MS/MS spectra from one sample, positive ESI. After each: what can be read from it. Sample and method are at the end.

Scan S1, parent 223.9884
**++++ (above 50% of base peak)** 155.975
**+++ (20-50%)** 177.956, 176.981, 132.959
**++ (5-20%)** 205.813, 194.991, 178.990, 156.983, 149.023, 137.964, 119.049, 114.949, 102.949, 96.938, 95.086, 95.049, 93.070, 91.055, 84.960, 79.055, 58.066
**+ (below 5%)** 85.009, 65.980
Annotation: Reads as inorganic or metal-containing ion. Eluted at 328 s. Collision energy 50.

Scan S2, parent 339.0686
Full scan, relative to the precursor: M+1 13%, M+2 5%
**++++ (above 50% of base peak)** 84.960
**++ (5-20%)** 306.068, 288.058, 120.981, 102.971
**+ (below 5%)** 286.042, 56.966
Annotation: Reads as inorganic or metal-containing ion. Eluted at 328 s. Collision energy 50.

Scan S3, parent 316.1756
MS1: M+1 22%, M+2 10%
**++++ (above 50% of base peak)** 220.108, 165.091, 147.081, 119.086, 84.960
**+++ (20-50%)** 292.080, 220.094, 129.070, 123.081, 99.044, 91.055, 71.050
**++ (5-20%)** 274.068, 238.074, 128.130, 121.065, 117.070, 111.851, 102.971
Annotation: Best ion formula, uncertain: C15H26NO6+. This scan alone may not settle the call. Eluted at 328 s. Collision energy 50.
Peak formulas, by exact mass: 71.050: C4H7O+; 91.055: C7H7+; 99.044: C5H7O2+; 117.070: C9H9+; 119.086: C9H11+; 121.065: C8H9O+; 123.081: C8H11O+; 129.070: C10H9+; 147.081: C10H11O+; 165.091: C10H13O2+

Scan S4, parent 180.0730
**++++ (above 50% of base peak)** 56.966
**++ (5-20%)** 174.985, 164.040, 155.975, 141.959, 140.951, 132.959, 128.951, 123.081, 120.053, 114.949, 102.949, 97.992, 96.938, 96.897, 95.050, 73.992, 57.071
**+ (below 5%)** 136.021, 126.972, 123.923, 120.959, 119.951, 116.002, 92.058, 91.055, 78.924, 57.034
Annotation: No annotation. The spectrum may be mixed. Eluted at 328 s. Collision energy 50.

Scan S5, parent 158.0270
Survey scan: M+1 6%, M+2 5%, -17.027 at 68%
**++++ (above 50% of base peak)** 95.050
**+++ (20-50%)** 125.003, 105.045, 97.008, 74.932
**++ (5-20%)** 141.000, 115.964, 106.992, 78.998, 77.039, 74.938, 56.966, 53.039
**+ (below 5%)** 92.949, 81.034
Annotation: Composition C6H8NO2S+; not identified further. Much of the strong signal is not assigned to this ion. Eluted at 329 s. Collision energy 50.

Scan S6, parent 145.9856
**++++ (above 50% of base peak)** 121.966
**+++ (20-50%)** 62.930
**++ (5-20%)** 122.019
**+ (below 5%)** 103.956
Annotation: Reads as inorganic or metal-containing ion. Eluted at 330 s. Collision energy 50.

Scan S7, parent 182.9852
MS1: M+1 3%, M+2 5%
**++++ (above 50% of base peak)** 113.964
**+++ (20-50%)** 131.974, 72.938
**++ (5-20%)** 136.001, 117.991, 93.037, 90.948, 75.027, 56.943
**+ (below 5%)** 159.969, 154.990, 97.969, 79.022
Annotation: Reads as inorganic or metal-containing ion. Eluted at 331 s. Collision energy 50.

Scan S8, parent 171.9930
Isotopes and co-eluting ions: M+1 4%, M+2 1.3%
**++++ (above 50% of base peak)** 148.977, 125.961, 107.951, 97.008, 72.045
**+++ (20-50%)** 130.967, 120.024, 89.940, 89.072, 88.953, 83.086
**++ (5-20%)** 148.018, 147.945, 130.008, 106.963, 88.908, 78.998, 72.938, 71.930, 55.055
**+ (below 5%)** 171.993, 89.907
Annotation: Probably not a sample metabolite as such: iron adduct ion, FeC4H8N2O2+. This scan alone may not settle the call. Eluted at 331 s. Collision energy 50.

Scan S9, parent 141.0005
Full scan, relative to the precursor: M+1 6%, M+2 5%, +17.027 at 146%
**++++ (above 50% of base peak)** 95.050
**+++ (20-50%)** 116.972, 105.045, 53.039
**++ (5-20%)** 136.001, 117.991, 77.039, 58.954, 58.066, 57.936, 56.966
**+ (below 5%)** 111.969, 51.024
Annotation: Composition C6H5O2S+; not identified further. May be an in-source fragment. Much of the strong signal is not assigned to this ion. Eluted at 331 s. Collision energy 50.

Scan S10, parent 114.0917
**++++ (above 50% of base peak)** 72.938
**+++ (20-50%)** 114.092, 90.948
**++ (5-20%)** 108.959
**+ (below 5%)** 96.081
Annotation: Best ion formula, uncertain: C6H12NO+. Much of the strong signal is not assigned to this ion. The spectrum may be mixed. Eluted at 332 s. Collision energy 50.

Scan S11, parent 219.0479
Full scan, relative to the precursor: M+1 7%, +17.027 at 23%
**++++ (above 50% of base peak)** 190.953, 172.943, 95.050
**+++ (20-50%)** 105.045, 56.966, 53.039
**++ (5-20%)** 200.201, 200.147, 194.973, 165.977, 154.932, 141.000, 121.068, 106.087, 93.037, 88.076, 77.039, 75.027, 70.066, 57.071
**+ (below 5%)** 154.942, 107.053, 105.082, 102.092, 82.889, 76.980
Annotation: Best structure, with high confidence: Diphenylsulfone, O=S(=O)(c1ccccc1)c1ccccc1 (C12H10O2S, [M+H]+). Much of the strong signal is not assigned to this ion. Eluted at 332 s. Collision energy 50.

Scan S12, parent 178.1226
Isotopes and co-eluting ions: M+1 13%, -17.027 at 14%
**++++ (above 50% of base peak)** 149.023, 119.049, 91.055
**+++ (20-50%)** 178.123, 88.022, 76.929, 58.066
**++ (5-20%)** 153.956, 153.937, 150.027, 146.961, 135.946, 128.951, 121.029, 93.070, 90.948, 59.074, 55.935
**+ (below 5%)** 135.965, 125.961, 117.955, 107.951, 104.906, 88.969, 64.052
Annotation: Best ion formula, uncertain: C11H16NO+. This spectrum alone may not be enough to confirm it. Eluted at 332 s. Collision energy 50.

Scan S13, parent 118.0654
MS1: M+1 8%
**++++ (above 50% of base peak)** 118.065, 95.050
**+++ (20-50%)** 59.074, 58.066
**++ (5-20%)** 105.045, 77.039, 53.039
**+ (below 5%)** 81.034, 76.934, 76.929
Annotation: Composition C8H8N+; not identified further. Eluted at 332 s. Collision energy 50.

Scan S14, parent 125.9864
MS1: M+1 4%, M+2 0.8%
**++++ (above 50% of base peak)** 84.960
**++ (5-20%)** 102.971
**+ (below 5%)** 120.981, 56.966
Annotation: Probably not a sample metabolite as such: calcium adduct ion, CaC3H4NO2+. Eluted at 333 s. Collision energy 50.

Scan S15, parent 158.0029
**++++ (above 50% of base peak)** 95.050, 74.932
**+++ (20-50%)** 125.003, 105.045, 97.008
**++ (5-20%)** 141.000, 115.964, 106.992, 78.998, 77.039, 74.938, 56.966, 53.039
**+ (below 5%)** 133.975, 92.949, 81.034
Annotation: Unknown. The spectrum may be mixed. Eluted at 333 s. Collision energy 50.

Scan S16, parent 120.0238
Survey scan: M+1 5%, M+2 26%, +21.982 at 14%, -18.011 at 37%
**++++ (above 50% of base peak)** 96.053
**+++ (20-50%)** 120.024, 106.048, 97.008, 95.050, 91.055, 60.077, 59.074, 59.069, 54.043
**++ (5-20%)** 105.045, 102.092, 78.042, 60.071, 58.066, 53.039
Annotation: No annotation. Eluted at 333 s. Collision energy 50.

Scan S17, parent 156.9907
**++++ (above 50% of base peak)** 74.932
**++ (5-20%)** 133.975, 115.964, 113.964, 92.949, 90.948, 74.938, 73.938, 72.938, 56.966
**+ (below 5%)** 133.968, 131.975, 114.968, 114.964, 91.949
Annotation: Reads as inorganic or metal-containing ion. The spectrum may be mixed. Eluted at 333 s. Collision energy 50.

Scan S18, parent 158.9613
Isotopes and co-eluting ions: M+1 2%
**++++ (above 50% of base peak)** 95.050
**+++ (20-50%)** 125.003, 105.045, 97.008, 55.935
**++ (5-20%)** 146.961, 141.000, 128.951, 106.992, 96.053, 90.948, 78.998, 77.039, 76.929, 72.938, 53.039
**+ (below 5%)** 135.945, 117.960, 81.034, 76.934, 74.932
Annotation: Not annotated. Eluted at 334 s. Collision energy 50.

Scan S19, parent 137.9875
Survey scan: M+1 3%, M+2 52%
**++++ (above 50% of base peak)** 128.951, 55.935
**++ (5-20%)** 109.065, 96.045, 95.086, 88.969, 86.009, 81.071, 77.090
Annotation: Reads as inorganic or metal-containing ion. Eluted at 334 s. Collision energy 50.

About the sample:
MS platform: Thermo Q Exactive HF hybrid Orbitrap
Run type: pooled QC
This injection: material: Phytoplankton
Dataset: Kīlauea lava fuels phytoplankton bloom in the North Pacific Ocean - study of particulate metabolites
